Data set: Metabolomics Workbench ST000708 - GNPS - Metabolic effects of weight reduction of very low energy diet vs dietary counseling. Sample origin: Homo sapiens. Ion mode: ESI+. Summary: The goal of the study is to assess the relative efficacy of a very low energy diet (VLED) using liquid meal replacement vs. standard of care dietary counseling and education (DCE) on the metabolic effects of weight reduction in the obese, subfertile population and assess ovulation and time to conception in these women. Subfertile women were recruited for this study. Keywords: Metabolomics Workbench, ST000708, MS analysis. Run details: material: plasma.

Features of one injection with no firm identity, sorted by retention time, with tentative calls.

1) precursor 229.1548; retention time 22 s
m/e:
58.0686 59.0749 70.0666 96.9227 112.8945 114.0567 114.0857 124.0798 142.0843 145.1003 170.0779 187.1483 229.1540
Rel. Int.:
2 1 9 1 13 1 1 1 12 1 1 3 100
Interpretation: Ion formula probably C11H21N2O3+. The call may need more than this one scan.

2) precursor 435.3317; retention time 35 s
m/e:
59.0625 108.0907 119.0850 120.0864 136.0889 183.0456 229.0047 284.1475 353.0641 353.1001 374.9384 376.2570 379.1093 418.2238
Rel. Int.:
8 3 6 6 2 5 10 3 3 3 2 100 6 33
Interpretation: Mass differences fit C3H9N to 376.2570. Small ions: 119.0850 C9H11+. No confident formula. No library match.

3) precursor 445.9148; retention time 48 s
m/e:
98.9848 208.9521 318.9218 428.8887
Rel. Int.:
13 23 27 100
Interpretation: [M+NH4]+ of C9H15Cl6O4P, probably Tris(1,3-dichloro-2-propyl) phosphate, O=P(OC(CCl)CCl)(OC(CCl)CCl)OC(CCl)CCl. Likely class: Organic phosphoric acids and derivatives. Confidence 0.74.
Chance of each structure for C9H15Cl6O4P [M+NH4]+: Tris(1,3-dichloro-2-propyl) phosphate, O=P(OC(CCl)CCl)(OC(CCl)CCl)OC(CCl)CCl, p=74%; tris(2,3-dichloropropyl) phosphate, O=P(OCC(Cl)CCl)(OCC(Cl)CCl)OCC(Cl)CCl, p=7%; none of these, p=19%
Assigned peaks: 428.8887 = C9H16Cl6O4P+; 208.9521 = C3H8Cl2O4P+

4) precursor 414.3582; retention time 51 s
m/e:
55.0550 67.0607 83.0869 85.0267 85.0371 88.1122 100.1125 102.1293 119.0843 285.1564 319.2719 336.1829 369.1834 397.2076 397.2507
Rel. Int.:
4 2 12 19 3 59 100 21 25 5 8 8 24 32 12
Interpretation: Ion formula probably C24H48NO4+. Confidence 0.83.
Assigned peaks: 100.1125 = C6H14N+; 88.1122 = C5H14N+; 55.0550 = C4H7+

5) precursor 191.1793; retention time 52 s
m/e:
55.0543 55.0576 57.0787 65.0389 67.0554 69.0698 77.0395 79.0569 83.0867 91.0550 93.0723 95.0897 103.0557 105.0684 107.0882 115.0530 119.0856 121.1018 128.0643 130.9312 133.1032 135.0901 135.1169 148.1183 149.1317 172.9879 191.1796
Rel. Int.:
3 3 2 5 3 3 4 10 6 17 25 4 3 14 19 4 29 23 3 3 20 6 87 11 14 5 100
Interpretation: The ion is C14H23+. A better scan would help confirm this. Confidence 0.98.
Assigned peaks: 191.1796 = C14H23+ (precursor); 149.1317 = C11H17+; 135.1169 = C10H15+; 121.1018 = C9H13+; 119.0856 = C9H11+; 91.0550 = C7H7+; 65.0389 = C5H5+

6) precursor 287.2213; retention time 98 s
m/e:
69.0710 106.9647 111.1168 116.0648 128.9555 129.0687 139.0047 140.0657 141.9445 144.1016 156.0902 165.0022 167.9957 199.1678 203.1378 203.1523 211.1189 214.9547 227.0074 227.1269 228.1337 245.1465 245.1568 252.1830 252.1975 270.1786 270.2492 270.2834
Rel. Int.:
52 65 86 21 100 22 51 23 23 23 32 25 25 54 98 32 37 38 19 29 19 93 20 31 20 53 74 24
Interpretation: Ion formula probably C16H31O4+.

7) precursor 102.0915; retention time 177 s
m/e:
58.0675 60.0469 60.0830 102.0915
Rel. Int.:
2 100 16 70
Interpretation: Ion formula probably C5H12NO+.

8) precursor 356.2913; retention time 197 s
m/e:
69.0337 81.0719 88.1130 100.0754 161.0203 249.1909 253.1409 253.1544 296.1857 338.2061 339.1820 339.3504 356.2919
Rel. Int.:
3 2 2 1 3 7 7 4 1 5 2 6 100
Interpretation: Ion formula probably C22H39NNaO+. Another ion of the same compound would help confirm this.

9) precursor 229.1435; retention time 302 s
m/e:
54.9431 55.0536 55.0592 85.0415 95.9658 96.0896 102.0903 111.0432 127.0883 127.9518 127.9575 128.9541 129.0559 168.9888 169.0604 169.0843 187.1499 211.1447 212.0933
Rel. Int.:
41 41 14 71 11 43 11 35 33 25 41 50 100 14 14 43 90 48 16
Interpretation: Small ions: 55.0536 C4H7+. No confident formula. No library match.

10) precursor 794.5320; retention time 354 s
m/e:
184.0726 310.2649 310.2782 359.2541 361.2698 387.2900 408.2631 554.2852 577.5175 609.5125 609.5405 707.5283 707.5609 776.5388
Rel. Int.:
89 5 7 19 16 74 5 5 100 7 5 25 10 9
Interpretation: Likely formula C44H76NO9P ([M+H]+, ion C44H77NO9P+). Confidence 0.75.
Assigned peaks: 577.5175 = C37H69O4+; 554.2852 = C28H45NO8P+; 387.2900 = C25H39O3+; 184.0726 = C5H15NO4P+

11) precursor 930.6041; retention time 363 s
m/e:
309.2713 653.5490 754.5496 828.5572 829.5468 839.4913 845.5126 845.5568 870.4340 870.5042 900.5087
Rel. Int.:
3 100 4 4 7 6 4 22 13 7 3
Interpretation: Ion formula probably C49H89NO13P+. Confidence 0.80.
Assigned peaks: 845.5568 = C48H80NO9P+•; 845.5126 = C44H78O13P+

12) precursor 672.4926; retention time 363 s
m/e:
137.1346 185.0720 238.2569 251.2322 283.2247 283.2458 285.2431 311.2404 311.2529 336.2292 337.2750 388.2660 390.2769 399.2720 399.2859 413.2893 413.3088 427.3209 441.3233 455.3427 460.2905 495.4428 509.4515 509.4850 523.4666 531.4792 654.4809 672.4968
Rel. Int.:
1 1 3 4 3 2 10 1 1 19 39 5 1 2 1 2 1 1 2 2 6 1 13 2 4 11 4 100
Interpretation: Likely the lipid PE O-32:3 (C37H70NO7P, [M+H]+). Confidence 0.74.
Assigned peaks: 672.4968 = C37H71NO7P+ (precursor); 336.2292 = C16H35NO4P+; 285.2431 = C17H33O3+

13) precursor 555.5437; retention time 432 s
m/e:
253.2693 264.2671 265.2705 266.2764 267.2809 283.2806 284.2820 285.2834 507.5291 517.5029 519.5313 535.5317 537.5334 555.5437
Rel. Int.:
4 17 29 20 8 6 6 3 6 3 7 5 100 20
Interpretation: Mass differences fit H2O to 537.5334. Formula candidates: C34H71N2O3+ (score 0.86, explains 36%). The first would be C34H70N2O3 as [M+H]+. If C34H71N2O3+: main product ions: 537.5334 C34H69N2O2+, 264.2671 C18H34N+. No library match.

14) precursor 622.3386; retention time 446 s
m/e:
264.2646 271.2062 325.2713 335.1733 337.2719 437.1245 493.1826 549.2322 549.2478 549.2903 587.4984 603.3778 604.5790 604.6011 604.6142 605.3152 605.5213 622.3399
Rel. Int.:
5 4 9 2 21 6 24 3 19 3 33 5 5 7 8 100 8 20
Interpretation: Tentatively Bis (2,4-di-tert-butylphenyl) pentaerythritol diphosphite, CC(C)(C)c1ccc(OP2OCC3(CO2)COP(Oc2ccc(C(C)(C)C)cc2C(C)(C)C)OC3)c(C(C)(C)C)c1 (C33H50O6P2, [M+NH4]+). A better scan would help confirm this. Confidence 0.52.
Chance of each structure for C33H50O6P2 [M+NH4]+: Bis (2,4-di-tert-butylphenyl) pentaerythritol diphosphite, CC(C)(C)c1ccc(OP2OCC3(CO2)COP(Oc2ccc(C(C)(C)C)cc2C(C)(C)C)OC3)c(C(C)(C)C)c1, p=52%; none of these, p=48%
Assigned peaks: 622.3399 = C33H54NO6P2+ (precursor); 605.3152 = C33H51O6P2+; 337.2719 = C21H37O3+; 271.2062 = C19H27O+

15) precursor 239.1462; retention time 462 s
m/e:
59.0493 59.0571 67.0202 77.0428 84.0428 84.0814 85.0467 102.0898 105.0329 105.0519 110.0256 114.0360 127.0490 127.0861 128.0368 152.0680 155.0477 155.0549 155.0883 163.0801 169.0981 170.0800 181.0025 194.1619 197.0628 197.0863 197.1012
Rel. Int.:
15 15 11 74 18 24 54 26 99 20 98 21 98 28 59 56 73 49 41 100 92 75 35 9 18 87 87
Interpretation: Small ions: 59.0493 C3H7O+. No confident formula. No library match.

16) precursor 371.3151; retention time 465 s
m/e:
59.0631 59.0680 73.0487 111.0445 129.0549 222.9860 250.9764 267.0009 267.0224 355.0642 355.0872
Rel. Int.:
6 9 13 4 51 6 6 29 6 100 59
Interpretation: Ion formula probably C22H43O4+. A better scan would help confirm this.

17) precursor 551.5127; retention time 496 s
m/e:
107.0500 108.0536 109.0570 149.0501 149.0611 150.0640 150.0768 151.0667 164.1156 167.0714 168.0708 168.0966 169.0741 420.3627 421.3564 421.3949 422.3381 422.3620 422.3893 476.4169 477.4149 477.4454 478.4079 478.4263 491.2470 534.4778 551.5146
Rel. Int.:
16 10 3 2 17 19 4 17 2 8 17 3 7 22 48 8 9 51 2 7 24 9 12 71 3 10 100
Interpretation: Formula candidates: C34H67N2O3+ (score 0.13, explains 34%). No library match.

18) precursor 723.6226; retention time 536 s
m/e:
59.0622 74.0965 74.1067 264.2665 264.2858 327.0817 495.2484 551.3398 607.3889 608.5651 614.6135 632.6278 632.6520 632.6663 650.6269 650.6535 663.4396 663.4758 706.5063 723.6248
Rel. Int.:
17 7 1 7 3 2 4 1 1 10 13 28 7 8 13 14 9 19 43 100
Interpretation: The ion is C43H83N2O6+. Another ion of the same compound would help confirm this.

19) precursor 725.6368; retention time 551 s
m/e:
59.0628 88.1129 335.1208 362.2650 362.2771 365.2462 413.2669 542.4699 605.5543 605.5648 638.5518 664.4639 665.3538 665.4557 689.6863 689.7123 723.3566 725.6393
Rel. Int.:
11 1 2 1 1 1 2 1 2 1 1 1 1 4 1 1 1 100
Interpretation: Ion formula probably C43H85N2O6+. Another ion of the same compound would help confirm this.
